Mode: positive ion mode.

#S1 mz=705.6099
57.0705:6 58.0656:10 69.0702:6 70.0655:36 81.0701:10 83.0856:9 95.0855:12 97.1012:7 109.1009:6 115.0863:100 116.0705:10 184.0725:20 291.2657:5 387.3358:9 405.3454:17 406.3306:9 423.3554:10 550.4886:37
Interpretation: Tentatively CCCCCCCC=CCC=CCCCCCCCCCCCCCC(=O)OC(CCCCC)CCCCCC(=O)NC(CCCN)C(=O)O or a related isomer (C43H80N2O5, [M+H]+). (p = 0.52). Retention time: 1551 s.
Fragment ions: 57.0705 C4H9+ | 58.0656 C3H8N+ | 69.0702 C5H9+ | 70.0655 C4H8N+ | 81.0701 C6H9+ | 83.0856 C6H11+ | 95.0855 C7H11+ | 97.1012 C7H13+ | 109.1009 C8H13+ | 115.0863 C5H11N2O+ | 116.0705 C5H10NO2+ | 184.0725 C9H12O4+• | 387.3358 C25H43N2O+ | 405.3454 C25H45N2O2+ | 406.3306 C25H44NO3+

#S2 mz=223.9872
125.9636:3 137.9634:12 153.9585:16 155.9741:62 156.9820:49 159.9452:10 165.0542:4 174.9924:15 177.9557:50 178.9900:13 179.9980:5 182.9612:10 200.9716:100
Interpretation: Likely inorganic or metal-containing ion. (p = 0.80). Retention time: 1562 s.

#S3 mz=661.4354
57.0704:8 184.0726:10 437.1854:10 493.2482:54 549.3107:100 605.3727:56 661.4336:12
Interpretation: Small ions: 57.0704 C4H9+. Tentative formulas, best first: C42H62O4P+ (93% of fragment height). Retention time: 1567 s.

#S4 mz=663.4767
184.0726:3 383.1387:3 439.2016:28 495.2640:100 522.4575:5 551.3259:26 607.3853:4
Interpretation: Ion formula probably C35H69NO8P+. What was isolated is the M+1 isotope of that ion. Retention time: 1558 s.

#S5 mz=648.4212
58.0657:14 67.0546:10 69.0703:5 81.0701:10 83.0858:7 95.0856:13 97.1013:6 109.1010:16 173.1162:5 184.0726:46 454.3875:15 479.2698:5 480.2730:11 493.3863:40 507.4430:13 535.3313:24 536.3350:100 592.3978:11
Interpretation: C33H63NO9P+; most likely C33H62NO9P as [M+H]+. No structure assigned. (p = 0.75). Retention time: 1566 s.
Candidates for C33H62NO9P [M+H]+, with the chance of each: CCCCCCCCC=CCCCCCCCC(=O)OCC(COP(=O)(O)OCCNC)OC(=O)CCCCCCCC=O (in silico) 18% | something else 82%
Fragment ions: 58.0657 C3H8N+ | 67.0546 C5H7+ | 69.0703 C5H9+ | 81.0701 C6H9+ | 83.0858 C6H11+ | 95.0856 C7H11+ | 97.1013 C7H13+ | 109.1010 C8H13+ | 173.1162 C9H17O3+ | 184.0726 C5H15NO4P+ | 454.3875 C27H52NO4+ (loss of C6H11O5P) | 480.2730 C22H43NO8P+ (loss of C11H20O) | 493.3863 C30H53O5+ (loss of C3H10NO4P) | 536.3350 C26H51NO8P+ (loss of C7H12O) | 592.3978 C30H59NO8P+ (loss of C3H4O)

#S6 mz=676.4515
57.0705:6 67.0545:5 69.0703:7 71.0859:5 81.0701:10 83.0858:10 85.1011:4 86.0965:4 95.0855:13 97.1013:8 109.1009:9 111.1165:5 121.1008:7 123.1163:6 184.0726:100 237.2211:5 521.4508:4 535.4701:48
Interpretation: Small ions: 123.1163 C9H15+, 121.1008 C9H13+, 109.1009 C8H13+, 97.1013 C7H13+, 95.0855 C7H11+, 83.0858 C6H11+, 81.0701 C6H9+, 71.0859 C5H11+, 69.0703 C5H9+, 67.0545 C5H7+, 57.0705 C4H9+. Retention time: 1560 s.

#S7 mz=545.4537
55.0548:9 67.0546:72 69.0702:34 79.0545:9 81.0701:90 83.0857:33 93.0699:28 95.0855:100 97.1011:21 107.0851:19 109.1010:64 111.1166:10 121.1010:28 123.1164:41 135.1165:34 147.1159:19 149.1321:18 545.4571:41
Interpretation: Ion formula probably C35H61O4+. (p = 0.70). Retention time: 1548 s.
Fragment ions: 55.0548 C4H7+ | 67.0546 C5H7+ | 69.0702 C5H9+ | 79.0545 C6H7+ | 81.0701 C6H9+ | 83.0857 C6H11+ | 93.0699 C7H9+ | 95.0855 C7H11+ | 97.1011 C7H13+ | 107.0851 C8H11+ | 109.1010 C8H13+ | 111.1166 C8H15+ | 121.1010 C9H13+ | 123.1164 C9H15+ | 135.1165 C10H15+ | 147.1159 C11H15+ | 149.1321 C11H17+ | 545.4571 C35H61O4+ precursor

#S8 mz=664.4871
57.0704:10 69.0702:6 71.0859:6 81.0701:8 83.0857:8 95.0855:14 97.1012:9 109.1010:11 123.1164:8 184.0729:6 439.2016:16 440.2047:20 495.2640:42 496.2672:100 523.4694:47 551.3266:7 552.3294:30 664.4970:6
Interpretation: The ion is C35H71NO8P+. Much of the strong signal is not assigned to this ion. Retention time: 1561 s.

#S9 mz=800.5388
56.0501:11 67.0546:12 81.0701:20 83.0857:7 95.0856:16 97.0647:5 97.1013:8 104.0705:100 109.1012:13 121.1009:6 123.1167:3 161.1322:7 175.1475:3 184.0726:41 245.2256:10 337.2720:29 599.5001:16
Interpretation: Ion formula probably C41H80NNaO10P+. This ion alone may not settle the call. (p = 0.73). Retention time: 1563 s.
Fragment ions: 56.0501 C3H6N+ | 67.0546 C5H7+ | 81.0701 C6H9+ | 83.0857 C6H11+ | 95.0856 C7H11+ | 97.0647 C6H9O+ | 97.1013 C7H13+ | 104.0705 C4H10NO2+ | 109.1012 C8H13+ | 121.1009 C9H13+ | 161.1322 C12H17+ | 245.2256 C18H29+

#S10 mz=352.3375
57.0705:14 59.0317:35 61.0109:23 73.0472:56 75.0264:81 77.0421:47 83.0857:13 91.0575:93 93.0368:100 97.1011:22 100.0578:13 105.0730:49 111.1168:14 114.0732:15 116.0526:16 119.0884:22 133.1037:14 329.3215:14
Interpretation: Small ions: 111.1168 C8H15+, 97.1011 C7H13+, 83.0857 C6H11+, 57.0705 C4H9+. Retention time: 1554 s.

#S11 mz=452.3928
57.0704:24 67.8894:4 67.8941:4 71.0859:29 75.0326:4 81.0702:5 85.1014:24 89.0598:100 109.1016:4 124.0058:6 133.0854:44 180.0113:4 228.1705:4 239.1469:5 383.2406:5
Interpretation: Tentatively CCCCCCCCCCCCCCOCCOCCOCCOCCOCCO or a related isomer (C24H50O6, [M+NH4]+). Class: Organooxygen compounds. (p = 0.52). Retention time: 1546 s.
Candidates for C24H50O6 [M+NH4]+, with the chance of each: CCCCCCCCCCCCCCOCCOCCOCCOCCOCCO 37% | something else 63%
Fragment ions: 57.0704 C4H9+ | 71.0859 C5H11+ | 81.0702 C6H9+ | 85.1014 C6H13+

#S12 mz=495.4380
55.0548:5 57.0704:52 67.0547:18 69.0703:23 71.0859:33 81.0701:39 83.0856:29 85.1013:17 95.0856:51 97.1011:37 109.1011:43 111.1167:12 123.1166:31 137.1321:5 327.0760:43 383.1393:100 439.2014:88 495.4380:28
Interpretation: Ion formula probably C31H59O4+. May be an in-source fragment. (p = 0.89). Retention time: 1552 s.
Fragment ions: 55.0548 C4H7+ | 57.0704 C4H9+ | 67.0547 C5H7+ | 69.0703 C5H9+ | 71.0859 C5H11+ | 81.0701 C6H9+ | 83.0856 C6H11+ | 85.1013 C6H13+ | 95.0856 C7H11+ | 97.1011 C7H13+ | 109.1011 C8H13+ | 111.1167 C8H15+ | 123.1166 C9H15+ | 137.1321 C10H17+ | 495.4380 C31H59O4+ precursor

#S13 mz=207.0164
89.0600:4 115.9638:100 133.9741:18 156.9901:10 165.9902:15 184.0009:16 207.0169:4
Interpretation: Likely inorganic or metal-containing ion. (p = 0.80). Retention time: 1545 s.

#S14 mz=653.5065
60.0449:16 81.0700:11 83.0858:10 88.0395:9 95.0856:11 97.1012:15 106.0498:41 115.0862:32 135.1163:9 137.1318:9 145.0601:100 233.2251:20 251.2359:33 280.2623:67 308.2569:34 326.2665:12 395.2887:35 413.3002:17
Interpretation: Tentatively CCCCCC=CCCCCCCCC(=O)OC(CCCCCCCC)CCCCCCCC(=O)NCC(=O)NC(CO)C(=O)O or a related isomer (C37H68N2O7, [M+H]+). (p = 0.53). Retention time: 1559 s.
Candidates for C37H68N2O7 [M+H]+, with the chance of each: CC(C)CCCCCCCC=CCCC(=O)OC(CCCCCCCCCCCC(C)C)CC(=O)NCC(=O)NC(CO)C(=O)O 30% | CCCCCC=CCCCCCCCC(=O)OC(CCCCCCCC)CCCCCCCC(=O)NCC(=O)NC(CO)C(=O)O 8% | something else 62%
Fragment ions: 60.0449 C2H6NO+ | 81.0700 C6H9+ | 83.0858 C6H11+ | 88.0395 C3H6NO2+ | 95.0856 C7H11+ | 97.1012 C7H13+ | 106.0498 C3H8NO3+ | 115.0862 C5H11N2O+ | 135.1163 C10H15+ | 137.1318 C10H17+ | 145.0601 C5H9N2O3+ | 233.2251 C17H29+ | 251.2359 C17H31O+ | 280.2623 C18H34NO+ | 308.2569 C19H34NO2+ | 395.2887 C22H39N2O4+ | 413.3002 C22H41N2O5+

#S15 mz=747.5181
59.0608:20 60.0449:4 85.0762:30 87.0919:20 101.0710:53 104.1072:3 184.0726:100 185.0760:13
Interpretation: Small ions: 101.0710 C4H9N2O+, 87.0919 C4H11N2+, 85.0762 C4H9N2+, 59.0608 C2H7N2+. Retention time: 1550 s.

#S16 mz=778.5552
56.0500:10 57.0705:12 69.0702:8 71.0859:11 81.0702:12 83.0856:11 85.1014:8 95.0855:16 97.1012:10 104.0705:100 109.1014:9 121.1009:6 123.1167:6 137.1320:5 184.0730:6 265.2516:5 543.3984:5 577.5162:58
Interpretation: Ion formula probably C41H81NO10P+. (p = 0.81). Retention time: 1554 s.
Candidates for C41H80NO10P [M+H]+, with the chance of each: CCCCCCCCC=CCCCCCCCC(=O)OC(COC(=O)CCCCCCCCCCCCCCC)COP(=O)(O)OCC(N)(CO)CO 18% | CCCCCCCCC=CCCCCCCCC(=O)OCC(COP(=O)(O)OCC(N)(CO)CO)OC(=O)CCCCCCCCCCCCCCC 7% | something else 75%
Fragment ions: 56.0500 C3H6N+ | 57.0705 C4H9+ | 69.0702 C5H9+ | 71.0859 C5H11+ | 81.0702 C6H9+ | 83.0856 C6H11+ | 85.1014 C6H13+ | 95.0855 C7H11+ | 97.1012 C7H13+ | 104.0705 C4H10NO2+ | 109.1014 C8H13+ | 121.1009 C9H13+ | 123.1167 C9H15+ | 137.1320 C10H17+ | 184.0730 C5H15NO4P+ | 265.2516 C18H33O+ | 577.5162 C37H69O4+

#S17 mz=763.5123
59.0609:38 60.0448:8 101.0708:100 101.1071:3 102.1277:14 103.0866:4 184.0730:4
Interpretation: Small ions: 102.1277 C6H16N+, 101.0708 C4H9N2O+, 60.0448 C2H6NO+, 59.0609 C2H7N2+. Retention time: 1541 s.

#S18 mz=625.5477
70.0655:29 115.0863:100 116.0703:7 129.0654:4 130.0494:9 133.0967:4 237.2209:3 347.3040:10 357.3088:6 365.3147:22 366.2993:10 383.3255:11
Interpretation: C37H73N2O5+; most likely C37H72N2O5 as [M+H]+. No structure assigned. Class: Carboxylic acids and derivatives. (p = 1.00). Retention time: 1565 s.
Candidates for C37H72N2O5 [M+H]+, with the chance of each: Ornithine-containing lipid, CC(C)CCCCCCCCCCCC(=O)OC(CCCCCCCCCCCC(C)C)CC(=O)NC(CCCN)C(=O)O 15% | CCCCCCCCCCCCCCC(CC(=O)NC(CCCN)C(=O)O)OC(=O)CCCCCCCCCCCC(C)C (in silico) 6% | CCCCCCCCCCCCCCC(=O)OC(CCCCCCCCCCCCCC)CC(=O)NC(CCCN)C(=O)O (in silico) 3% | something else 76%
Fragment ions: 70.0655 C4H8N+ | 115.0863 C5H11N2O+ | 116.0703 C5H10NO2+ | 129.0654 C5H9N2O2+ | 130.0494 C5H8NO3+ | 133.0967 C5H13N2O2+ | 365.3147 C22H41N2O2+ | 366.2993 C22H40NO3+ | 383.3255 C22H43N2O3+

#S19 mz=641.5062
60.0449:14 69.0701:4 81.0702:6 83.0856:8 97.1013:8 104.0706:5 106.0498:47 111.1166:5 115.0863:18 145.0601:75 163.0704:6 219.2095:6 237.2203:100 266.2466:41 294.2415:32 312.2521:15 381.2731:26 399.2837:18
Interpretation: C36H69N2O7+; most likely C36H68N2O7 as [M+H]+. No structure assigned. Class: Carboxylic acids and derivatives. (p = 1.00). Retention time: 1564 s.
Candidates for C36H68N2O7 [M+H]+, with the chance of each: CC(C)CCCCCCCCCCCC(=O)OC(CCCCCCCCCCC(C)C)CC(=O)NCC(=O)NC(CO)C(=O)O 10% | Topostin D (D640), CCCCCCCCCCCCCC(CC(=O)NCC(=O)NC(CO)C(=O)O)OC(=O)CCCCCCCCCCCC(C)C 8% | something else 82%
Fragment ions: 60.0449 C2H6NO+ | 69.0701 C5H9+ | 81.0702 C6H9+ | 83.0856 C6H11+ | 97.1013 C7H13+ | 104.0706 C4H10NO2+ | 106.0498 C3H8NO3+ | 111.1166 C8H15+ | 115.0863 C5H11N2O+ | 145.0601 C5H9N2O3+ | 163.0704 C5H11N2O4+ | 219.2095 C16H27+ | 237.2203 C16H29O+ | 266.2466 C17H32NO+ | 294.2415 C18H32NO2+ | 312.2521 C18H34NO3+ | 381.2731 C21H37N2O4+ | 399.2837 C21H39N2O5+

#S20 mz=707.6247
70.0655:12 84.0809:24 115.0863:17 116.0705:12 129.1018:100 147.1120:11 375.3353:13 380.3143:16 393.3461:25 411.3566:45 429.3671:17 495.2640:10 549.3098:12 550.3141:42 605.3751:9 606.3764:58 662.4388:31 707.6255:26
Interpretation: Ion formula probably C43H83N2O5+. (p = 0.78). Retention time: 1556 s.
Fragment ions: 70.0655 C4H8N+ | 84.0809 C5H10N+ | 115.0863 C5H11N2O+ | 116.0705 C5H10NO2+ | 129.1018 C6H13N2O+ | 147.1120 C6H15N2O2+ | 375.3353 C24H43N2O+ | 380.3143 C23H42NO3+ | 393.3461 C24H45N2O2+ | 411.3566 C24H47N2O3+ | 429.3671 C24H49N2O4+ | 707.6255 C43H83N2O5+ precursor

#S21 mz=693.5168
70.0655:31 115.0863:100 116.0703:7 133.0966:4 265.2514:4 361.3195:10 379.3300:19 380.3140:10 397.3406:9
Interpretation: Small ions: 116.0703 C5H10NO2+, 115.0863 C5H11N2O+, 70.0655 C4H8N+. Commonly read as 70.0655 (proline immonium), though other structures fit. Tentative formulas, best first: C43H69N2O5+ (95% of fragment height). Retention time: 1546 s.

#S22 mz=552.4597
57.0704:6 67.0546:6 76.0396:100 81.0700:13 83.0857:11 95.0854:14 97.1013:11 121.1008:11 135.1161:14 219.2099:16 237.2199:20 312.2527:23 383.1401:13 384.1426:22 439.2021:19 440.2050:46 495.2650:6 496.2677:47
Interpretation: C33H62NO5+; most likely C33H61NO5 as [M+H]+. No structure assigned. (p = 0.96). Retention time: 1547 s.
Candidates for C33H61NO5 [M+H]+, with the chance of each: CC(C)CCCCCCCC=CCCC(=O)OC(CCCCCCCCCCC(C)C)CC(=O)NCC(=O)O 18% | 2-[8-[(Z)-pentadec-9-enoyl]oxyhexadecanoylamino]acetic acid, CCCCCC=CCCCCCCCC(=O)OC(CCCCCCCC)CCCCCCC(=O)NCC(=O)O 6% | 2-[8-[(Z)-hexadec-9-enoyl]oxypentadecanoylamino]acetic acid, CCCCCCC=CCCCCCCCC(=O)OC(CCCCCCC)CCCCCCC(=O)NCC(=O)O 3% | something else 73%
Fragment ions: 57.0704 C4H9+ | 67.0546 C5H7+ | 76.0396 C2H6NO2+ | 81.0700 C6H9+ | 83.0857 C6H11+ | 95.0854 C7H11+ | 97.1013 C7H13+ | 121.1008 C9H13+ | 135.1161 C10H15+ | 219.2099 C16H27+ | 312.2527 C18H34NO3+

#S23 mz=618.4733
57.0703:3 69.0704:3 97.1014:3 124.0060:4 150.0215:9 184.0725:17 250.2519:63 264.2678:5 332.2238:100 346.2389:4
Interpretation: Tentatively Flavocristamide A, CC(C)CCCCCCCCCC=CC(O)C(CS(=O)(=O)O)NC(=O)CC(O)CCCCCCCCCCCC(C)C or a related isomer (C34H67NO6S, [M+H]+). (p = 0.52). Retention time: 1542 s.
Candidates for C34H67NO6S [M+H]+, with the chance of each: Flavocristamide A, CC(C)CCCCCCCCCC=CC(O)C(CS(=O)(=O)O)NC(=O)CC(O)CCCCCCCCCCCC(C)C 33% | CCCCCCCCCCCCC=CC(O)C(CS(=O)(=O)O)NC(=O)C(O)CCCCCCCCCCCCCCC 5% | something else 62%
Fragment ions: 150.0215 C4H8NO3S+ | 184.0725 C9H12O4+• | 250.2519 C17H32N+ | 264.2678 C18H34N+ | 332.2238 C17H34NO3S+

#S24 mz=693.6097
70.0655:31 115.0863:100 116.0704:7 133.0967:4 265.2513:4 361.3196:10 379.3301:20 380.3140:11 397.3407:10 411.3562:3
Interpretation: C42H81N2O5+; most likely C42H80N2O5 as [M+H]+. No structure assigned. (p = 0.98). Retention time: 1546 s.
Candidates for C42H80N2O5 [M+H]+, with the chance of each: CCCCCCCCCCCCCCCC(CC(=O)NC(CCCN)C(=O)O)OC(=O)CCCCCCCCCC1CC1CCCCCC 24% | CCCCCCCCCC=CCCCCCCCC(=O)OC(CCCCCCCCC)CCCCCCCC(=O)NC(CCCN)C(=O)O 3% | CCCCCCCCC=CCCCCCCCCC(=O)OC(CCCCCCCCCCCCCCC)CC(=O)NC(CCCN)C(=O)O (in silico) 3% | something else 70%
Fragment ions: 70.0655 C4H8N+ | 115.0863 C5H11N2O+ | 116.0704 C5H10NO2+ | 361.3196 C23H41N2O+ | 379.3301 C23H43N2O2+ | 380.3140 C23H42NO3+ | 397.3407 C23H45N2O3+

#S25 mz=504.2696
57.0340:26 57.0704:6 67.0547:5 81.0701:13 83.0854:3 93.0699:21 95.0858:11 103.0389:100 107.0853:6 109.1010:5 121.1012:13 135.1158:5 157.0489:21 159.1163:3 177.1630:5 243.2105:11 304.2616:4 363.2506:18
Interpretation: Ion formula probably C24H43NO8P+. Class: Glycerophospholipids. (p = 0.81). Retention time: 1562 s.
Fragment ions: 57.0340 C3H5O+ | 57.0704 C4H9+ | 67.0547 C5H7+ | 81.0701 C6H9+ | 93.0699 C7H9+ | 95.0858 C7H11+ | 103.0389 C4H7O3+ | 107.0853 C8H11+ | 109.1010 C8H13+ | 121.1012 C9H13+ | 135.1158 C10H15+ | 157.0489 C7H9O4+ | 177.1630 C13H21+ | 243.2105 C18H27+

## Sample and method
Source: Limimaricola aestuariicola
Instrument: Q Exactive Plus
Preparation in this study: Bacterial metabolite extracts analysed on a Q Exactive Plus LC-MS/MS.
Material: bacterial metabolite extract
Setting: Wadden Sea isolate
Dataset: microbeMASST submission MPI Bremen
Keywords: Bacteria, Metabolite extract
Repository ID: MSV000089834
